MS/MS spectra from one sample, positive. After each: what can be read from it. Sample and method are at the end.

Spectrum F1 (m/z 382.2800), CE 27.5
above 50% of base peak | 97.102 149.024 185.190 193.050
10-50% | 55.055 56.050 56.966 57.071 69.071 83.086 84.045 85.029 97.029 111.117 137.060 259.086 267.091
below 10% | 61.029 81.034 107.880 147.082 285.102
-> Best ion formula, uncertain: C18H40NO7+. Confidence 0.78.
Peak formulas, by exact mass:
  55.055 = C4H7+
  57.071 = C4H9+
  61.029 = C2H5O2+
  69.071 = C5H9+
  81.034 = C5H5O+
  83.086 = C6H11+
  85.029 = C4H5O2+
  97.029 = C5H5O2+
  97.102 = C7H13+
  111.117 = C8H15+
  137.060 = C8H9O2+
  185.190 = C12H25O+

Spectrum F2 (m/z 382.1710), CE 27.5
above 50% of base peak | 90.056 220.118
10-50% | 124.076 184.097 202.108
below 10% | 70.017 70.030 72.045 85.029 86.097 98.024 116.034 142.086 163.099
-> Tentatively CC(C)(COC1OC(CO)C(O)C(O)C1O)C(O)C(=O)NCCC(=O)O or a related isomer (C15H27NO10, [M+H]+). Likely class: Fatty Acyls. Confidence 0.66.
Peak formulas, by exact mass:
  70.030 = C3H4NO+
  72.045 = C3H6NO+
  85.029 = C4H5O2+
  86.097 = C5H12N+
  90.056 = C3H8NO2+
  98.024 = C4H4NO2+
  116.034 = C4H6NO3+
  124.076 = C7H10NO+
  142.086 = C7H12NO2+
  184.097 = C9H14NO3+
  202.108 = C9H16NO4+
  220.118 = C9H18NO5+
Chance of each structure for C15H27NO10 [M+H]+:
  CC(C)(COC1OC(CO)C(O)C(O)C1O)C(O)C(=O)NCCC(=O)O (0.22)
  none of these (0.78)

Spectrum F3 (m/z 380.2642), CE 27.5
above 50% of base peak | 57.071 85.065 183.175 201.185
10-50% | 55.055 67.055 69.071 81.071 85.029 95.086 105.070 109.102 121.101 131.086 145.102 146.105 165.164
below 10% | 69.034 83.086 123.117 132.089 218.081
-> Best ion formula, uncertain: C18H38NO7+. Confidence 0.58.
Peak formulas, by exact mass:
  55.055 = C4H7+
  57.071 = C4H9+
  67.055 = C5H7+
  69.034 = C4H5O+
  69.071 = C5H9+
  81.071 = C6H9+
  83.086 = C6H11+
  85.029 = C4H5O2+
  85.065 = C5H9O+
  95.086 = C7H11+
  105.070 = C8H9+
  109.102 = C8H13+
  121.101 = C9H13+
  123.117 = C9H15+
  131.086 = C10H11+
  145.102 = C11H13+
  165.164 = C12H21+
  183.175 = C12H23O+
  201.185 = C12H25O2+
Chance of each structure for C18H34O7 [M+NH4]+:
  CCCCCCCCCCCC(=O)OC1OC(CO)C(O)C(O)C1O (0.38)
  none of these (0.62)

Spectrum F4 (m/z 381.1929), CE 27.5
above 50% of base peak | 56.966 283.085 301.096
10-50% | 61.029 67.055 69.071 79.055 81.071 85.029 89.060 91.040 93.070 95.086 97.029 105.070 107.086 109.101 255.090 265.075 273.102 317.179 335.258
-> Small ions: 109.101 C8H13+, 107.086 C8H11+, 105.070 C8H9+, 97.029 C5H5O2+, 95.086 C7H11+, 93.070 C7H9+, 85.029 C4H5O2+. No formula scored well. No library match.

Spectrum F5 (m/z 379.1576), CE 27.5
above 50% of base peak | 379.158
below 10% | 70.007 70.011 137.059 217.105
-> Ion C14H28NaO10+, likely [M+Na]+ of C14H28O10; structure open. Confidence 0.72.
Peak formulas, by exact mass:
  137.059 = C8H9O2+
  217.105 = C8H18NaO5+
  379.158 = C14H28NaO10+ precursor
Chance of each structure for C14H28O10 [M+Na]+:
  OCCOCCOCCOCCOC1OC(CO)C(O)C(O)C1O (0.11)
  none of these (0.89)

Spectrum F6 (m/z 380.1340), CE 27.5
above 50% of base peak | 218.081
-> Best ion formula, uncertain: C18H22NO8+. Confidence 0.71.
Peak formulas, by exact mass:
  218.081 = C12H12NO3+

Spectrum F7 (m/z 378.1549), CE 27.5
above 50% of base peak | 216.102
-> Best ion formula, uncertain: C19H24NO7+. Confidence 0.77.
Peak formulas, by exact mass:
  216.102 = C13H14NO2+
Chance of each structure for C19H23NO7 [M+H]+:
  Bruceolline K, CC1(C)c2[nH]c3ccccc3c2C(=O)C1OC1OC(CO)C(O)C(O)C1O (0.14)
  none of these (0.86)

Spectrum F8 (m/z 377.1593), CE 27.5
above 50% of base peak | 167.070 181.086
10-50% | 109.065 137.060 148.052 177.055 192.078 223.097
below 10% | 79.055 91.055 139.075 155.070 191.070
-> [M+H]+ of C20H24O7; best candidate, uncertain: COc1cc(OC)c2c(c1)OC(c1cc(OC)c(OC)c(OC)c1)C(O)C2. Confidence 0.65.
Peak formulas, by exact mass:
  79.055 = C6H7+
  91.055 = C7H7+
  109.065 = C7H9O+
  137.060 = C8H9O2+
  139.075 = C8H11O2+
  148.052 = C9H8O2+•
  155.070 = C8H11O3+
  167.070 = C9H11O3+
  177.055 = C10H9O3+
  181.086 = C10H13O3+
  191.070 = C11H11O3+
  192.078 = C11H12O3+•
  223.097 = C12H15O4+
Chance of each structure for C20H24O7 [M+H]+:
  COc1cc(OC)c2c(c1)OC(c1cc(OC)c(OC)c(OC)c1)C(O)C2 (0.65)
  none of these (0.35)

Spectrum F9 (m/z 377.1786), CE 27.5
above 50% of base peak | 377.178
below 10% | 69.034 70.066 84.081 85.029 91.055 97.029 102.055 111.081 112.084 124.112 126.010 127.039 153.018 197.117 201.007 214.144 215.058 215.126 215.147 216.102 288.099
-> Neutral losses: C6H10O5 to 215.126. Small ions: 127.039 C6H7O3+, 124.112 C8H14N+, 111.081 C7H11O+, 102.055 C4H8NO2+, 97.029 C5H5O2+, 85.029 C4H5O2+, 84.081 C5H10N+. No formula scored well. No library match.

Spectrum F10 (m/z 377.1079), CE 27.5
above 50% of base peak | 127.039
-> Best ion formula, uncertain: C15H21O11+. Confidence 0.84.
Peak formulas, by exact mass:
  127.039 = C6H7O3+

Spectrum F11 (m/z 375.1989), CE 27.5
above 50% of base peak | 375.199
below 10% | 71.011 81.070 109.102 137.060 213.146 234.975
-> Best ion formula, uncertain: C16H32NaO8+. Confidence 0.87.
Peak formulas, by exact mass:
  71.011 = CH4NaO2+
  81.070 = C6H9+
  109.102 = C8H13+
  137.060 = C8H9O2+
  213.146 = C10H22NaO3+
  375.199 = C16H32NaO8+ precursor

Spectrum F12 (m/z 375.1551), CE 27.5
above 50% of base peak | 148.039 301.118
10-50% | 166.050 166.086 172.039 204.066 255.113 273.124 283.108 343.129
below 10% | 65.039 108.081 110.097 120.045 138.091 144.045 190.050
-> Ion C19H23N2O6+, likely [M+H]+ of C19H22N2O6; structure open. Confidence 0.84.
Peak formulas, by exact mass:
  65.039 = C5H5+
  108.081 = C7H10N+
  110.097 = C7H12N+
  120.045 = C7H6NO+
  138.091 = C8H12NO+
  144.045 = C9H6NO+
  148.039 = C8H6NO2+
  166.050 = C8H8NO3+
  166.086 = C9H12NO2+
  172.039 = C10H6NO2+
  190.050 = C10H8NO3+
  204.066 = C11H10NO3+
  255.113 = C15H15N2O2+
  273.124 = C15H17N2O3+
  283.108 = C16H15N2O3+ (C3H8O3 lost)
  301.118 = C16H17N2O4+ (C3H6O2 lost)
  343.129 = C18H19N2O5+ (CH4O lost)

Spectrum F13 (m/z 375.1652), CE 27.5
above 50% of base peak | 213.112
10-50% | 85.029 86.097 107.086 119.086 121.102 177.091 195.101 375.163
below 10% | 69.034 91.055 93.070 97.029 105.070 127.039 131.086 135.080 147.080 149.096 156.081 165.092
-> Neutral losses: C6H10O5 to 213.112, C6H12O6 to 195.101. Small ions: 165.092 C10H13O2+, 156.081 C11H10N+, 147.080 C10H11O+, 131.086 C10H11+, 127.039 C6H7O3+, 121.102 C9H13+, 119.086 C9H11+, 107.086 C8H11+, 105.070 C8H9+, 93.070 C7H9+, 91.055 C7H7+, 86.097 C5H12N+. No formula scored well. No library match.

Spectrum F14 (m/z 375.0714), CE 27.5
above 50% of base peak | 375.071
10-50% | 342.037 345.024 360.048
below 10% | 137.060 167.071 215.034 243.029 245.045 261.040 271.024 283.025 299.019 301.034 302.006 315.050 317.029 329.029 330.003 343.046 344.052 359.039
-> Tentatively COc1cc2c(=O)oc3c(OC)c(OC)c(O)c4c(=O)oc(c1OC)c2c34 or a related isomer (C18H14O9, [M+H]+). Confidence 0.51.
Peak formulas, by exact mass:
  137.060 = C8H9O2+
  215.034 = C12H7O4+
  243.029 = C13H7O5+
  245.045 = C13H9O5+
  261.040 = C13H9O6+
  301.034 = C15H9O7+ (C3H6O2 lost)
  315.050 = C16H11O7+ (C2H4O2 lost)
  317.029 = C15H9O8+ (C3H6O lost)
  329.029 = C16H9O8+ (C2H6O lost)
  342.037 = C17H10O8+•
  343.046 = C17H11O8+ (CH4O lost)
  344.052 = C17H12O8+•
  345.024 = C16H9O9+ (C2H6 lost)
  360.048 = C17H12O9+•
  375.071 = C18H15O9+ precursor

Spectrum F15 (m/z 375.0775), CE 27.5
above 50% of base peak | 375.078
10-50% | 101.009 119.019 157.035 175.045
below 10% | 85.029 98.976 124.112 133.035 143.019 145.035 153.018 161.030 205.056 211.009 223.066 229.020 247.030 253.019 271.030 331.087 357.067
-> Neutral losses: H2O to 357.067, CO2 to 331.087, C6H10O4 to 229.020. Small ions: 124.112 C8H14N+. No formula scored well. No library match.

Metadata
Organism listed for the study: Punica granatum
MS platform: Q Exactive
Study: Reference metabolome of Punica granatum, several tissues, redundant spectra removed
